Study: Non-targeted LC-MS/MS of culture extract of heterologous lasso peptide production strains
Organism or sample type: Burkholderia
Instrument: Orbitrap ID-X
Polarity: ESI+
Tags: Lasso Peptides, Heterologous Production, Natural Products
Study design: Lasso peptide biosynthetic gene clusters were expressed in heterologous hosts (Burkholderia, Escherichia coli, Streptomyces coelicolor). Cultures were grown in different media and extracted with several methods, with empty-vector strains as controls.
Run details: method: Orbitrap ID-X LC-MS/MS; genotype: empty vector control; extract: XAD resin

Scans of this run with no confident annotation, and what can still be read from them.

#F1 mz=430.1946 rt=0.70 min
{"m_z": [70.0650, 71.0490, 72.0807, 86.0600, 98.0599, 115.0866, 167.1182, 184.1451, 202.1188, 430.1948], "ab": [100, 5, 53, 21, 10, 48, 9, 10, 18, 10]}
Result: Small ions: 167.1182 C9H15N2O+, 115.0866 C5H11N2O+, 98.0599 C5H8NO+, 86.0600 C4H8NO+, 72.0807 C4H10N+, 71.0490 C4H7O+, 70.0650 C4H8N+. Commonly read as 70.0650 (proline immonium), though other structures fit. No formula scored well. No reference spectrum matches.

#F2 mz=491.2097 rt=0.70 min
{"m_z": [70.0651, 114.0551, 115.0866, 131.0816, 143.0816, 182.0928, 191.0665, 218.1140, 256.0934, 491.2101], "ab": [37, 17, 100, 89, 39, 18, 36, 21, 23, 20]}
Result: Small ions: 143.0816 C6H11N2O2+, 131.0816 C5H11N2O2+, 115.0866 C5H11N2O+, 114.0551 C5H8NO2+, 70.0651 C4H8N+. Commonly read as 70.0651 (proline immonium), though other structures fit. Candidate ion formulas, none certain: C18H31N6O10+, score 0.24. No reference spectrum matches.

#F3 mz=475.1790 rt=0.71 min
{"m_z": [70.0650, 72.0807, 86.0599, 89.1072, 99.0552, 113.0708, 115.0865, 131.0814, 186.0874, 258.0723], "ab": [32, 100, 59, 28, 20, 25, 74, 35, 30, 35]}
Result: Candidate ion formulas, none certain: C17H27N6O10+, score 0.55. If right, neutral C17H26N6O10, [M+H]+. Under C17H27N6O10+: assigned ions: 258.0723 C9H12N3O6+, 186.0874 C7H12N3O3+, 131.0814 C5H11N2O2+, 115.0865 C5H11N2O+, 113.0708 C5H9N2O+, 99.0552 C4H7N2O+, 89.1072 C4H13N2+, 86.0599 C4H8NO+, 72.0807 C4H10N+, 70.0650 C4H8N+. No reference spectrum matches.
